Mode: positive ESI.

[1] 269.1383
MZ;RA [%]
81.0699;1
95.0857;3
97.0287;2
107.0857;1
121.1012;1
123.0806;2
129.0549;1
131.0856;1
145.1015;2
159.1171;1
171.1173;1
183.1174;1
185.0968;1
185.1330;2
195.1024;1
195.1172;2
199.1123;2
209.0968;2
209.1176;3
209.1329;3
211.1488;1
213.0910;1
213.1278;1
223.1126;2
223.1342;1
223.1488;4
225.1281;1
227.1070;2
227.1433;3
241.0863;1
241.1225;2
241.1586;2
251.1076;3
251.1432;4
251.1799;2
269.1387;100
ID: Best ion formula, uncertain: C14H21O5+. The call may need more than this one scan. tR 947 s.

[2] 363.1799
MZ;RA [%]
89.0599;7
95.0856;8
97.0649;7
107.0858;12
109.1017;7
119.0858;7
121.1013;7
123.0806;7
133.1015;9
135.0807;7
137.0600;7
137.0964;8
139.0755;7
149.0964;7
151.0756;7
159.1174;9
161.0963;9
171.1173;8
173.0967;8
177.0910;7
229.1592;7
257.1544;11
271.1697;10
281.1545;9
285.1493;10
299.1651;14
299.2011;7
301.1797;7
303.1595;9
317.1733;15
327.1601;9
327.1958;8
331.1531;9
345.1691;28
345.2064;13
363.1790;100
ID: Ion C20H27O6+, likely [M+H]+ of C20H26O6; structure open. Estimated probability 0.73. tR 964 s.
Peak formulas, by exact mass: 89.0599 = C4H9O2+ | 95.0856 = C7H11+ | 97.0649 = C6H9O+ | 107.0858 = C8H11+ | 109.1017 = C8H13+ | 119.0858 = C9H11+ | 121.1013 = C9H13+ | 123.0806 = C8H11O+ | 133.1015 = C10H13+ | 135.0807 = C9H11O+ | 137.0600 = C8H9O2+ | 137.0964 = C9H13O+ | 139.0755 = C8H11O2+ | 149.0964 = C10H13O+ | 151.0756 = C9H11O2+ | 159.1174 = C12H15+ | 161.0963 = C11H13O+ | 171.1173 = C13H15+ | 173.0967 = C12H13O+ | 177.0910 = C11H13O2+ | 229.1592 = C16H21O+ | 257.1544 = C17H21O2+ | 271.1697 = C18H23O2+ (loss of C2H4O4) | 281.1545 = C19H21O2+ (loss of CH6O4) | 285.1493 = C18H21O3+ (loss of C2H6O3) | 299.1651 = C19H23O3+ (loss of CH2O2 + H2O) | 301.1797 = C19H25O3+ (loss of CH2O3) | 303.1595 = C18H23O4+ (loss of C2H4O2) | 327.1601 = C20H23O4+ (loss of 2 H2O) | 345.1691 = C20H25O5+ (loss of H2O) | 363.1790 = precursor

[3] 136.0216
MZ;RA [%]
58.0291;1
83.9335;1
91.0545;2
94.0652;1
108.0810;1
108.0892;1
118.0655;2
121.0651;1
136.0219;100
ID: Best ion formula, uncertain: C7H6NS+. tR 968 s.

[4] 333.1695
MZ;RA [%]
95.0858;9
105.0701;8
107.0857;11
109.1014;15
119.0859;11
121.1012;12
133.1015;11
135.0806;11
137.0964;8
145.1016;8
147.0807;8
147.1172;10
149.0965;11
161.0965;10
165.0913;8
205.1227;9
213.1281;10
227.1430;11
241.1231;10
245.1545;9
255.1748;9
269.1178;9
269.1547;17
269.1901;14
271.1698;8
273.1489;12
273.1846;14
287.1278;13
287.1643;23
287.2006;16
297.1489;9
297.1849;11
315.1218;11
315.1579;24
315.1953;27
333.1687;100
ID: Best ion formula, uncertain: C19H25O5+. Estimated probability 0.74. tR 981 s.
Peak formulas, by exact mass: 95.0858 = C7H11+ | 105.0701 = C8H9+ | 107.0857 = C8H11+ | 109.1014 = C8H13+ | 119.0859 = C9H11+ | 121.1012 = C9H13+ | 133.1015 = C10H13+ | 135.0806 = C9H11O+ | 137.0964 = C9H13O+ | 145.1016 = C11H13+ | 147.0807 = C10H11O+ | 147.1172 = C11H15+ | 149.0965 = C10H13O+ | 161.0965 = C11H13O+ | 165.0913 = C10H13O2+ | 205.1227 = C13H17O2+ | 213.1281 = C15H17O+ | 227.1430 = C16H19O+ | 241.1231 = C16H17O2+ (loss of C3H8O3) | 245.1545 = C16H21O2+ (loss of C3H4O3) | 255.1748 = C18H23O+ (loss of CH2O4) | 269.1178 = C17H17O3+ (loss of C2H8O2) | 269.1547 = C18H21O2+ (loss of CH2O2 + H2O) | 271.1698 = C18H23O2+ (loss of CH2O3) | 273.1489 = C17H21O3+ (loss of C2H4O2) | 287.1278 = C17H19O4+ (loss of C2H6O) | 287.1643 = C18H23O3+ (loss of CH2O2) | 297.1489 = C19H21O3+ (loss of 2 H2O) | 333.1687 = precursor

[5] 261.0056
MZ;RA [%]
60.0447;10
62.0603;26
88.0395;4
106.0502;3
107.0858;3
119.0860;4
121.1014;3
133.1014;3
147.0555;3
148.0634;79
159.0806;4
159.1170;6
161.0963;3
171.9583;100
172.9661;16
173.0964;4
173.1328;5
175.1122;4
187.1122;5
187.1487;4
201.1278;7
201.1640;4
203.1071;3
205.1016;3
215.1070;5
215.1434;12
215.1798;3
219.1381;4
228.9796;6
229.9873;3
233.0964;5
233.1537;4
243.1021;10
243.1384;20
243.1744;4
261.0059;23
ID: Small ions: 60.0447 C2H6NO+. Formula: undetermined. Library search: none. tR 982 s.

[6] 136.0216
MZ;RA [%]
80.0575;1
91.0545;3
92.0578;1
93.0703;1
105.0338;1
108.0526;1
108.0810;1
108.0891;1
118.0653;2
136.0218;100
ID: Best ion formula, uncertain: C7H6NS+. tR 998 s.

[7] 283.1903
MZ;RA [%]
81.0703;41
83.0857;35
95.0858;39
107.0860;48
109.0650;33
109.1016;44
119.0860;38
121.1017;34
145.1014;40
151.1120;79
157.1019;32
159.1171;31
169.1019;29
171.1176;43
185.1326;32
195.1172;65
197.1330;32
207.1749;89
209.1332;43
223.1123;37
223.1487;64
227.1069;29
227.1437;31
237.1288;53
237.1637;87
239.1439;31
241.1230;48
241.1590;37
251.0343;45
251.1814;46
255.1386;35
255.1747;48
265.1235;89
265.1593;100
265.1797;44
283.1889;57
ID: Best ion formula, uncertain: C16H27O4+. A better scan would help confirm this. Estimated probability 0.75. tR 1012 s.
Peak formulas, by exact mass: 81.0703 = C6H9+ | 83.0857 = C6H11+ | 95.0858 = C7H11+ | 107.0860 = C8H11+ | 109.0650 = C7H9O+ | 109.1016 = C8H13+ | 119.0860 = C9H11+ | 121.1017 = C9H13+ | 145.1014 = C11H13+ | 151.1120 = C10H15O+ | 169.1019 = C13H13+ | 171.1176 = C13H15+ | 185.1326 = C14H17+ (loss of C2H10O4) | 195.1172 = C15H15+ (loss of CH12O4) | 197.1330 = C15H17+ (loss of CH10O4) | 207.1749 = C14H23O+ (loss of C2H4O3) | 265.1797 = C16H25O3+ (loss of H2O) | 283.1889 = precursor

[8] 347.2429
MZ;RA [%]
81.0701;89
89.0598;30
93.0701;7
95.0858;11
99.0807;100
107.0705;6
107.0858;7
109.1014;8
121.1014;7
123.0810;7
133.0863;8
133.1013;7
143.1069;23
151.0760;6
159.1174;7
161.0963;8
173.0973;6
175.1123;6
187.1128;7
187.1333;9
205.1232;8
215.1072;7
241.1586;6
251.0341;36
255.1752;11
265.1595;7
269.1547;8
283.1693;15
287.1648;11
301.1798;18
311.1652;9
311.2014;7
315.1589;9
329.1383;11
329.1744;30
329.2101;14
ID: Best ion formula, uncertain: C18H35O6+. Estimated probability 0.80. tR 1013 s.
Peak formulas, by exact mass: 81.0701 = C6H9+ | 89.0598 = C4H9O2+ | 93.0701 = C7H9+ | 95.0858 = C7H11+ | 99.0807 = C6H11O+ | 107.0705 = C4H11O3+ | 107.0858 = C8H11+ | 109.1014 = C8H13+ | 121.1014 = C9H13+ | 123.0810 = C8H11O+ | 133.0863 = C6H13O3+ | 133.1013 = C10H13+ | 143.1069 = C8H15O2+ | 151.0760 = C9H11O2+ | 159.1174 = C12H15+ | 161.0963 = C11H13O+ | 173.0973 = C12H13O+ | 175.1123 = C12H15O+ | 187.1128 = C13H15O+ | 187.1333 = C10H19O3+

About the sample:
Instrument: Q Exactive HF
Method: LC-HRMS Q Exactive HF, positive mode
Material: river surface water
Extract: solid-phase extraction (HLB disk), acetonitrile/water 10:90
Setting: river, Luxembourg monitoring
Project: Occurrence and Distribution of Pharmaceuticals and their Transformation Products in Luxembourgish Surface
